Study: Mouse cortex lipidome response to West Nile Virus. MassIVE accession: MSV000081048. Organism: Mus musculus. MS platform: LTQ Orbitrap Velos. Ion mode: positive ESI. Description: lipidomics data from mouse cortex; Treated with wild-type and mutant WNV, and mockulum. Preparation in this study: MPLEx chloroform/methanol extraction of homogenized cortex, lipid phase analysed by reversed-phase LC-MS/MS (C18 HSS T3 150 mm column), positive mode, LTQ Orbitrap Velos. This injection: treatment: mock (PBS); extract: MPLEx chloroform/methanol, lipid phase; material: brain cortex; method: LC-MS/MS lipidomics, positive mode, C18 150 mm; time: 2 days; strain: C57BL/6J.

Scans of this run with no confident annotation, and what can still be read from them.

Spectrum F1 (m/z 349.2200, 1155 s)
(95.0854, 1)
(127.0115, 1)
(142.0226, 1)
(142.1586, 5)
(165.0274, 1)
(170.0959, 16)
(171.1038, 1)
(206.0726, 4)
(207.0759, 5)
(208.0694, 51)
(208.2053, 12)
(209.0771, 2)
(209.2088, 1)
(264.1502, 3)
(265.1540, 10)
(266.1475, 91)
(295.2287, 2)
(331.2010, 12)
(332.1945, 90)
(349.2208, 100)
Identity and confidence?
Mass differences fit NH3 to 332.1945. By mass alone: 142.1586 C9H20N+. Ranked ion formulas (unconfirmed): C16H30N4NaO3+, score 0.09. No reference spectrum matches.

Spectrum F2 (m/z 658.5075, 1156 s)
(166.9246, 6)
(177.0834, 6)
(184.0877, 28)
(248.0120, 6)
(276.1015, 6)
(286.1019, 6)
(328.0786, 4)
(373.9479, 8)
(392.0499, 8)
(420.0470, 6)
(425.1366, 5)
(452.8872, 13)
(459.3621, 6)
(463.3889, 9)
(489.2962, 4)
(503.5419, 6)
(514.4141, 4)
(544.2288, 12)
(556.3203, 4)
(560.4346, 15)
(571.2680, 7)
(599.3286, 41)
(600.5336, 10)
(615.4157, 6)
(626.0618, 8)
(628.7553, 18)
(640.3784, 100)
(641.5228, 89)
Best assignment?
Composition C33H72NO11+; not identified further. A better scan would help confirm this. Much of the strong signal is not assigned to this ion.

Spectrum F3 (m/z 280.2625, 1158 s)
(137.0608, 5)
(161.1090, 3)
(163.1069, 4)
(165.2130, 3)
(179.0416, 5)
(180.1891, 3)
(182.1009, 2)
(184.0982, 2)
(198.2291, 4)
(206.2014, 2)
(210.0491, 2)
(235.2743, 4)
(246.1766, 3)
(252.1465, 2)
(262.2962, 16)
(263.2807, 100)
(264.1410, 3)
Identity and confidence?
Composition C18H34NO+; not identified further. A better scan would help confirm this. Much of the strong signal is not assigned to this ion.

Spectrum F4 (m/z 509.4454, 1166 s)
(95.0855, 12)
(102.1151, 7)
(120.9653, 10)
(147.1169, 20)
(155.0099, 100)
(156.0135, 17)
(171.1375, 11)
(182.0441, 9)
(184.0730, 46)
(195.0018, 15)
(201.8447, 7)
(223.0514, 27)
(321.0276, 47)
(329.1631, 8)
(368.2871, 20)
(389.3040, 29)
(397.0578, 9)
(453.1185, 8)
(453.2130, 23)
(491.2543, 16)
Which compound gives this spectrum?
By mass alone: 171.1375 C10H19O2+, 147.1169 C11H15+, 95.0855 C7H11+. No confident formula. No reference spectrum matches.

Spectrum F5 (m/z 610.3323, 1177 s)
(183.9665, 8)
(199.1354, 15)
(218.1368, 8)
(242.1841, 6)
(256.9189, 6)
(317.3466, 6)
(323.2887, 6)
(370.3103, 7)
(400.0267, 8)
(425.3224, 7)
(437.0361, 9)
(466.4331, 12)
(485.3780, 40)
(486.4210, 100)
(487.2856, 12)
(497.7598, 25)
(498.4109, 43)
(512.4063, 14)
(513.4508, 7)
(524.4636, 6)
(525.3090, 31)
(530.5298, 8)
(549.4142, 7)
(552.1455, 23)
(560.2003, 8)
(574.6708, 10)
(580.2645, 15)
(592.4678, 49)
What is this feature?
Likely siloxane background ion. A better scan would help confirm this.

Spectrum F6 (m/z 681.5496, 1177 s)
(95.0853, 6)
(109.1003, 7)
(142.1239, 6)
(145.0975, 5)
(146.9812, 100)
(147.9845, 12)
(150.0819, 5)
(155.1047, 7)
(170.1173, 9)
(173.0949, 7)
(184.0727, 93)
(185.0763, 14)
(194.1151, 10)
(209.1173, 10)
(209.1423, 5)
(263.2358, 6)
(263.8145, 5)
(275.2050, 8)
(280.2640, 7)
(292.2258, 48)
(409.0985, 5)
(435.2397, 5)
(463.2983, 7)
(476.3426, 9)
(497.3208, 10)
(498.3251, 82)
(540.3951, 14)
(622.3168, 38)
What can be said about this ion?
By mass alone: 170.1173 C9H16NO2+, 109.1003 C8H13+, 95.0853 C7H11+. No confident formula. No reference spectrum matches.

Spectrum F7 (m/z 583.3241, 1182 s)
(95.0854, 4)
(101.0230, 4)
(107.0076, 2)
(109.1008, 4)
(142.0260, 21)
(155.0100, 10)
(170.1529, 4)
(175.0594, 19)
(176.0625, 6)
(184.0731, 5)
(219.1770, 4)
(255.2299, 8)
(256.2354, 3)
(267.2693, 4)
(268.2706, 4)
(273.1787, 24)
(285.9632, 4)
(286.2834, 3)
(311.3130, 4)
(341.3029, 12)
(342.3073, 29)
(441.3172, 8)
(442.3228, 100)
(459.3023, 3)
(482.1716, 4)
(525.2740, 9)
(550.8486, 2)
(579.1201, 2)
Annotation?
C27H52O11P+; most likely C27H51O11P as [M+H]+. No structure assigned.

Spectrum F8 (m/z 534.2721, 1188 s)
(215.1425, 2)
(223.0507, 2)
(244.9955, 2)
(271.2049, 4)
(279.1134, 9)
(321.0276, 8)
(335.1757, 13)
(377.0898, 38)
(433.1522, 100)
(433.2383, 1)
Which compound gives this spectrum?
Tentative composition C34H36N3O3+. A better scan would help confirm this.
Assigned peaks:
271.2049 C19H27O+
279.1134 C17H15N2O2+
335.1757 C21H23N2O2+
377.0898 C24H13N2O3+
433.1522 C28H21N2O3+

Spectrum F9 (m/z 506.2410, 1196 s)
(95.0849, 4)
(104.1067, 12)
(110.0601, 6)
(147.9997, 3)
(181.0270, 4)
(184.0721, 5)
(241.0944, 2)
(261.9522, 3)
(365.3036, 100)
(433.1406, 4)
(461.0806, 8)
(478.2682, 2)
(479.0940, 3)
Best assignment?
By mass alone: 110.0601 C6H8NO+, 104.1067 C5H14NO+. No confident formula. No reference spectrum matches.

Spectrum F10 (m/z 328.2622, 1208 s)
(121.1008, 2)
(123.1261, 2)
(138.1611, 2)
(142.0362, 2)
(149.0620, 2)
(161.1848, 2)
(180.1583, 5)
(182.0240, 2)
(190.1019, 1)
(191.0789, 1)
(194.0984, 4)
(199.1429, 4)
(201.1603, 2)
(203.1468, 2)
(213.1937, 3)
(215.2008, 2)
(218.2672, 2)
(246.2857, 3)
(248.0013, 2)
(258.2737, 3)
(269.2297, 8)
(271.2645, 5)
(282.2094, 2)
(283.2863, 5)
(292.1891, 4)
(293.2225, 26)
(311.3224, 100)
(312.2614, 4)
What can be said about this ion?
Tentative composition C22H34NO+. A better scan would help confirm this. Much of the strong signal is not assigned to this ion.

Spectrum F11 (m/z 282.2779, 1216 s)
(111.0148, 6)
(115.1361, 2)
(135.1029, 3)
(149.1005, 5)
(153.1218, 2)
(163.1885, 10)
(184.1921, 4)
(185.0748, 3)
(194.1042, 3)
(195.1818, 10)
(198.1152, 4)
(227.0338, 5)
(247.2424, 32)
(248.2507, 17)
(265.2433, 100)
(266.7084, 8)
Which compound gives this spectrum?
Tentative composition C18H36NO+.

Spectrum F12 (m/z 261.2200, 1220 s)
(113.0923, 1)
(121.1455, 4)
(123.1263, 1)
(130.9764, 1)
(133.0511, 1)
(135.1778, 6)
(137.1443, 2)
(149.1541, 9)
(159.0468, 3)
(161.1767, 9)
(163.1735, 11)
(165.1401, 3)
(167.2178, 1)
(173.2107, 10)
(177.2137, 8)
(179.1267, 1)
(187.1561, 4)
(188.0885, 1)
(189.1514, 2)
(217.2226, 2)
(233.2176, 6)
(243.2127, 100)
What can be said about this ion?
Composition C18H29O+; not identified further. A better scan would help confirm this.

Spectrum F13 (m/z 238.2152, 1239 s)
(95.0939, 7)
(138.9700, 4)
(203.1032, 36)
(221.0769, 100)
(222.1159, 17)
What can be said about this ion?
Composition C15H28NO+; not identified further. A better scan would help confirm this. Much of the strong signal is not assigned to this ion.

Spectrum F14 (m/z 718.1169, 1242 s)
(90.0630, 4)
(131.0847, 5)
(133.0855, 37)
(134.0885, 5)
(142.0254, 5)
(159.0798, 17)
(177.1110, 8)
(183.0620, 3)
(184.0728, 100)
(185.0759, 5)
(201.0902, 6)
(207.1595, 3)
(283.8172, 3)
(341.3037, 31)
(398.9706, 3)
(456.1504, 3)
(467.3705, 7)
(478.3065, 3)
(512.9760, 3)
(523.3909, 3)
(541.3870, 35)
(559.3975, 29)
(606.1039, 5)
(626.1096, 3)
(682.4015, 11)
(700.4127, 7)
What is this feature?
By mass alone: 133.0855 C6H13O3+, 131.0847 C10H11+. Commonly read as 133.0855 (polyethylene glycol unit), though other structures fit. No confident formula. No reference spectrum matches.

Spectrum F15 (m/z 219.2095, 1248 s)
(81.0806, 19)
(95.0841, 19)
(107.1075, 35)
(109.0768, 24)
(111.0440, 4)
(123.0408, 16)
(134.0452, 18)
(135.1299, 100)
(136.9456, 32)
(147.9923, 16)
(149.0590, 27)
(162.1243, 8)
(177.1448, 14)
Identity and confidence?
Composition C16H27+; not identified further. A better scan would help confirm this. Much of the strong signal is not assigned to this ion.

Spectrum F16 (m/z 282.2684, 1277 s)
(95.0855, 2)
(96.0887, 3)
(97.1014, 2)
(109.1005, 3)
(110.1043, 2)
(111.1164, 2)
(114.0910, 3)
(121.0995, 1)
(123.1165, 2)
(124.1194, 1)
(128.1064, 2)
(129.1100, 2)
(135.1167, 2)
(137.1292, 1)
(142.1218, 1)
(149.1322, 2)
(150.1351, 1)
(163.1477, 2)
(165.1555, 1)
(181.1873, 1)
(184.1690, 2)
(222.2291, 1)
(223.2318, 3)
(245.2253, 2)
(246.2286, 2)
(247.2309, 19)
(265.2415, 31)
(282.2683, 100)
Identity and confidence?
Mass differences fit NH3 to 265.2415. No confident formula. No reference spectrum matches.

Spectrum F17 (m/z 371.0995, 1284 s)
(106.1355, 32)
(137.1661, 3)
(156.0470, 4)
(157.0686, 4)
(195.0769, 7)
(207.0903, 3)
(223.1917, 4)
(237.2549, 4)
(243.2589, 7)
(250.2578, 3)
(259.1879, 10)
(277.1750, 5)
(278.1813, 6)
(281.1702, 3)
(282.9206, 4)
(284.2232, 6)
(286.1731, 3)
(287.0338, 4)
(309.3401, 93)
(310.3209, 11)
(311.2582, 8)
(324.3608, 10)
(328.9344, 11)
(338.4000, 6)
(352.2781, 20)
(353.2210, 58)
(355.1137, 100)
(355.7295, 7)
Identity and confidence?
Likely siloxane background ion. A better scan would help confirm this.

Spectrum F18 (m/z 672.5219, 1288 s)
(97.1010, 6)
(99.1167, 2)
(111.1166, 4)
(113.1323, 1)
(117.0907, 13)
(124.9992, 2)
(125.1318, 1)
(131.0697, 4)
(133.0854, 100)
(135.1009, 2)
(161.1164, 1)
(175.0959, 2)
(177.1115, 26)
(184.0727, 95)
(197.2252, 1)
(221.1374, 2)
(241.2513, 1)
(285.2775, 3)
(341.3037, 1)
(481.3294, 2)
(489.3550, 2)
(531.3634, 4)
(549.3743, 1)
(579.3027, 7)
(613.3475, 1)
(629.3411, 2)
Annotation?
By mass alone: 133.0854 C6H13O3+, 117.0907 C6H13O2+, 97.1010 C7H13+. Commonly read as 133.0854 (polyethylene glycol unit), though other structures fit. No confident formula. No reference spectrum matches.

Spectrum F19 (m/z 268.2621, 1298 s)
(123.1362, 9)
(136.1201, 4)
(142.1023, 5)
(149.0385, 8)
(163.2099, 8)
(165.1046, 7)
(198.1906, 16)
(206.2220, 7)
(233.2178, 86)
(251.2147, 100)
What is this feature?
Composition C17H34NO+; not identified further. A better scan would help confirm this. Much of the strong signal is not assigned to this ion.
